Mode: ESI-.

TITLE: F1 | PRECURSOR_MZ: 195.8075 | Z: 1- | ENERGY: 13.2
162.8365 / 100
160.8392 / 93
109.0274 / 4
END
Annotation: Reads as inorganic or metal-containing ion. Confidence 0.80. Retention 362 s.

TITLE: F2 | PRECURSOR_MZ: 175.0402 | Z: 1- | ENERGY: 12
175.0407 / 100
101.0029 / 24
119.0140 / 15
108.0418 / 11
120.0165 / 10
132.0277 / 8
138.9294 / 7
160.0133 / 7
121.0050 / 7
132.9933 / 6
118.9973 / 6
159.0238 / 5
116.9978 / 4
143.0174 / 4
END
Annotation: Probably not a sample metabolite as such: calcium adduct ion, CaC4H11N2O3-. A better scan would help confirm this. Confidence 0.80. Retention 392 s.

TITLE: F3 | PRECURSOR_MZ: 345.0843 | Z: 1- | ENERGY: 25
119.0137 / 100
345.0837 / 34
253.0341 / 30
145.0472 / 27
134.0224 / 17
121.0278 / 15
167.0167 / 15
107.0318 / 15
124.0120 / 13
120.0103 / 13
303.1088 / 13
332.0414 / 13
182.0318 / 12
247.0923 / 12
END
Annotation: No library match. Candidate ion formulas, none certain: C12H17N4O6S-, score 0.09. Retention 399 s.

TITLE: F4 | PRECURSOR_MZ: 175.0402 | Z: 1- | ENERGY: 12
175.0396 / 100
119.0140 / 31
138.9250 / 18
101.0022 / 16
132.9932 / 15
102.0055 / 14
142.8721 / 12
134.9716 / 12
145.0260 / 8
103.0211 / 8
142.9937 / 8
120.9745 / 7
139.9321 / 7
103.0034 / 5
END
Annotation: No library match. No confident formula. Losses from the precursor: C3H6 to 132.9932. Retention 439 s.

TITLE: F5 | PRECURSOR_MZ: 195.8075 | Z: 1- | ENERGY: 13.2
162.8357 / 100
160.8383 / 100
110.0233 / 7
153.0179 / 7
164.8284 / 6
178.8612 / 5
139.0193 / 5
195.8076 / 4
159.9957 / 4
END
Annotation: Reads as inorganic or metal-containing ion. Confidence 0.80. Retention 479 s.

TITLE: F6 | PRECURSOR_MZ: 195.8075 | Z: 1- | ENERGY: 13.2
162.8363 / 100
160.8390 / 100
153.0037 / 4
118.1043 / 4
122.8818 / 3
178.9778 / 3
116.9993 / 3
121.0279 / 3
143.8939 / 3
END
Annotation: Reads as inorganic or metal-containing ion. Confidence 0.80. Retention 508 s.

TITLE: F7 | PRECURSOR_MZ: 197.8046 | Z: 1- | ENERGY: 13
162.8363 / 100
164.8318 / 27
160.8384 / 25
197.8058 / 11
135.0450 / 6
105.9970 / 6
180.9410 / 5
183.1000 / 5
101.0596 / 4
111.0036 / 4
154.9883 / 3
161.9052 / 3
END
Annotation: Reads as inorganic or metal-containing ion. Confidence 0.80. Retention 465 s.

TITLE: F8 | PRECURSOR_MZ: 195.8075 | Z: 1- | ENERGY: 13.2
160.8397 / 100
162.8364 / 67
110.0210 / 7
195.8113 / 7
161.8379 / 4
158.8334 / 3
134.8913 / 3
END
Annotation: Reads as inorganic or metal-containing ion. Confidence 0.80. Retention 376 s.

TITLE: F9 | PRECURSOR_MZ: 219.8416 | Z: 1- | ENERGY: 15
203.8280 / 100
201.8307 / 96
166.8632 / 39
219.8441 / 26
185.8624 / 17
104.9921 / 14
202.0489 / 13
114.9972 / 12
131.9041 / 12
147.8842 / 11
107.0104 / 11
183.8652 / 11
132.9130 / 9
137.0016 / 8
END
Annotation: Reads as inorganic or metal-containing ion. Confidence 0.80. Retention 491 s.

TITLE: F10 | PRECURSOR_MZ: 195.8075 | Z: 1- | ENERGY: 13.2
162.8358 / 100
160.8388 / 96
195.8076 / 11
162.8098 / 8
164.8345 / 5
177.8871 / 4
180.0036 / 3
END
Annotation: Reads as inorganic or metal-containing ion. Confidence 0.80. Retention 434 s.

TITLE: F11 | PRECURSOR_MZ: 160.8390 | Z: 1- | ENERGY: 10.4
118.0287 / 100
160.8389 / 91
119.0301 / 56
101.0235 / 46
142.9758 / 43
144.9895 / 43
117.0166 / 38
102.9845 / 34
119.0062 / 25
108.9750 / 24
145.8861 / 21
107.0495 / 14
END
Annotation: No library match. No confident formula. Retention 422 s.

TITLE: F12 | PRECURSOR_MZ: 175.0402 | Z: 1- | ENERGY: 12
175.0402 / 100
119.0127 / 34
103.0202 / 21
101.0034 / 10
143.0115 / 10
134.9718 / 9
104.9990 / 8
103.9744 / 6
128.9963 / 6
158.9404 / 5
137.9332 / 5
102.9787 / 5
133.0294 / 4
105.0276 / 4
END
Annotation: Probably not a sample metabolite as such: calcium adduct ion, CaC4H11N2O3-. A better scan would help confirm this. Confidence 0.80. Retention 414 s.

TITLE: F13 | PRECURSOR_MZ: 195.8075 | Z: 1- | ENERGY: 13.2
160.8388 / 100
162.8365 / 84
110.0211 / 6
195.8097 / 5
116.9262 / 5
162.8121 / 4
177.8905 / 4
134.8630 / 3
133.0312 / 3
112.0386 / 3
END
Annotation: Reads as inorganic or metal-containing ion. Confidence 0.80. Retention 457 s.

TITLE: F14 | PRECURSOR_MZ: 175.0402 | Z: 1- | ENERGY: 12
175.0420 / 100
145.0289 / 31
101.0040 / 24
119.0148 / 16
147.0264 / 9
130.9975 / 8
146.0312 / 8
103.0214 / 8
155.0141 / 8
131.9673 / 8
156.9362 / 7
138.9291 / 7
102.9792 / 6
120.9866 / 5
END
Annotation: Probably not a sample metabolite as such: calcium adduct ion, CaC4H11N2O3-. A better scan would help confirm this. Confidence 0.80. Retention 345 s.

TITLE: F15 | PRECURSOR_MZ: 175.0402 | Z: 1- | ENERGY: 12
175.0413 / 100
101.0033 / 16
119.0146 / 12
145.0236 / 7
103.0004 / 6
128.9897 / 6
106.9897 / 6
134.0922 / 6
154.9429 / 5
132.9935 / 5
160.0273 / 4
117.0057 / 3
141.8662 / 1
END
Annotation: Probably not a sample metabolite as such: calcium adduct ion, CaC4H11N2O3-. A better scan would help confirm this. Confidence 0.80. Retention 380 s.

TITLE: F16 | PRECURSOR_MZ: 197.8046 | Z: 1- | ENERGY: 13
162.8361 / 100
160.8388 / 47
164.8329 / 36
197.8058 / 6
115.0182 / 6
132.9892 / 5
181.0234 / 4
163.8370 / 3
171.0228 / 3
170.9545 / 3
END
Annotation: Reads as inorganic or metal-containing ion. Confidence 0.80. Retention 373 s.

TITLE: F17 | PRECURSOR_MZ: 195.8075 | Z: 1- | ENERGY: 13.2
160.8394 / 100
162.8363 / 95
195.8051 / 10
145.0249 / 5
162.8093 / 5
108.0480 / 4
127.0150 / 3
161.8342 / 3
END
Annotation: Reads as inorganic or metal-containing ion. Confidence 0.80. Retention 398 s.

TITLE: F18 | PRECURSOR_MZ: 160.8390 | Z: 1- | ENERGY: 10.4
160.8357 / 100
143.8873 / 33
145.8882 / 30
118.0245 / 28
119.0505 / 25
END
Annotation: Reads as inorganic or metal-containing ion. A better scan would help confirm this. Confidence 0.68. Retention 364 s.

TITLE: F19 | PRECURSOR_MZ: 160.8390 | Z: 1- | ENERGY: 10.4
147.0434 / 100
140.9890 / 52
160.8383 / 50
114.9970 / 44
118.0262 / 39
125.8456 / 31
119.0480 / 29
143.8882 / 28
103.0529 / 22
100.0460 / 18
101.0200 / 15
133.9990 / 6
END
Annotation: Reads as inorganic or metal-containing ion. A better scan would help confirm this. Confidence 0.70. Retention 353 s.

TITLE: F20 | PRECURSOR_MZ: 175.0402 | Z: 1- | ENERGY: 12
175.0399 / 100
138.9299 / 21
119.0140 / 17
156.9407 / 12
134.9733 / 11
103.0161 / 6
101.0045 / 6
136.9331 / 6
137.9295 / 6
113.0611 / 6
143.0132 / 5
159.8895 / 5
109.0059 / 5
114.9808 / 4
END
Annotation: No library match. No confident formula. Losses from the precursor: CH4O to 143.0132. Retention 517 s.

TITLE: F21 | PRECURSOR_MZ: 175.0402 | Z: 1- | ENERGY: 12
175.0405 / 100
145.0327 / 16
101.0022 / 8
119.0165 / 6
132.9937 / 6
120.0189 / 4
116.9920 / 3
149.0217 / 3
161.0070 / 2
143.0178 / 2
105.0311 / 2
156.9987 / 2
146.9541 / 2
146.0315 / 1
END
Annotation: Probably not a sample metabolite as such: calcium adduct ion, CaC4H11N2O3-. A better scan would help confirm this. Confidence 0.80. Retention 368 s.

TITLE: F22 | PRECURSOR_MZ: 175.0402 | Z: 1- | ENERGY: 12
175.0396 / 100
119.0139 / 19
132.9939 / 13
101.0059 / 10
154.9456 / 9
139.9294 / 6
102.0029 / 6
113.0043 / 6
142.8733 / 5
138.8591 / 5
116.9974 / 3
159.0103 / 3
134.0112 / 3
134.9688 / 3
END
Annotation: Probably not a sample metabolite as such: calcium adduct ion, CaC4H11N2O3-. A better scan would help confirm this. Confidence 0.80. Retention 402 s.

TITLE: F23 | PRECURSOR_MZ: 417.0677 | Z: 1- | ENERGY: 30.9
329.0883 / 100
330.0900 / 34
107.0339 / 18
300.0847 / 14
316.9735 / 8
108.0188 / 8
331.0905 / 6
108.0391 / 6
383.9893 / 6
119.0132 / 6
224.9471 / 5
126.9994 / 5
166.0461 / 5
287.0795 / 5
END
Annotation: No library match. No confident formula. Fragments with one fitting formula: 108.0188 C4H2N3O-, 107.0339 C3H7O4-. Retention 488 s.

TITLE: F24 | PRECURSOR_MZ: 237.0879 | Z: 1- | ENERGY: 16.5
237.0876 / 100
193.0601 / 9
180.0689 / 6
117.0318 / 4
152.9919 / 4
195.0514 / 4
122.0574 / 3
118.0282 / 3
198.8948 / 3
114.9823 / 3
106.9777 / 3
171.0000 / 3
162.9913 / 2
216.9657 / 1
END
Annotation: Tentative composition C11H13N2O4-. A better scan would help confirm this. Retention 446 s.

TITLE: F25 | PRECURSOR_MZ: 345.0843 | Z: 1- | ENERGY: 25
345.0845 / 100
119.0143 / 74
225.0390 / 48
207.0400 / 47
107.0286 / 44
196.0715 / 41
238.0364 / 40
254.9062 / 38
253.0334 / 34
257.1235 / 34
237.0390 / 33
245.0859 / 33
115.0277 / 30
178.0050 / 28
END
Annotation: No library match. Candidate ion formulas, none certain: C12H17N4O6S-, score 0.11. Retention 450 s.

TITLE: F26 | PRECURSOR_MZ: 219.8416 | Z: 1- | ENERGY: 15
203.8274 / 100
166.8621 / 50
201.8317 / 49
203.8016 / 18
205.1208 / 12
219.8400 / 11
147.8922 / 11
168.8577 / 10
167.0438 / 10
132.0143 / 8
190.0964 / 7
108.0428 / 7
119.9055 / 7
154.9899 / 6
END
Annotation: Reads as inorganic or metal-containing ion. Confidence 0.80. Retention 502 s.

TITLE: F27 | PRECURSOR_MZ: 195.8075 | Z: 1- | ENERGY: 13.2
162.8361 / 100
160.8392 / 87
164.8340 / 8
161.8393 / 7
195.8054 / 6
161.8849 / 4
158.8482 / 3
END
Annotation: Reads as inorganic or metal-containing ion. Confidence 0.80. Retention 419 s.

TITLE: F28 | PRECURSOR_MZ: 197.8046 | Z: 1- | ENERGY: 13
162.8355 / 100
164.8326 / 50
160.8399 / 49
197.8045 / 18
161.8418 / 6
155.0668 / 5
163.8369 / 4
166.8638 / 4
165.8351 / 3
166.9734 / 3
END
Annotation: Reads as inorganic or metal-containing ion. Confidence 0.80. Retention 497 s.

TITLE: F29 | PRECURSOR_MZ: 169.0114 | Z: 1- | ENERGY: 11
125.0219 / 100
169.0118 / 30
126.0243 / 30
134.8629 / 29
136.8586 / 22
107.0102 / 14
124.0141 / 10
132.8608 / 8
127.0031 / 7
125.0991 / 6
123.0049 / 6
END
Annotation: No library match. No confident formula. Losses from the precursor: CO2 to 125.0219. Fragments with one fitting formula: 127.0031 C5H3O4-. Retention 425 s.

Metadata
Organism: Homo sapiens
Acquired on: Agilent 6550 QTOF
This injection: material: follicular fluid; clinical group: unexplained infertility; method: HILIC negative mode; sample source: Follicular fluid; fertility status: UI
Dataset: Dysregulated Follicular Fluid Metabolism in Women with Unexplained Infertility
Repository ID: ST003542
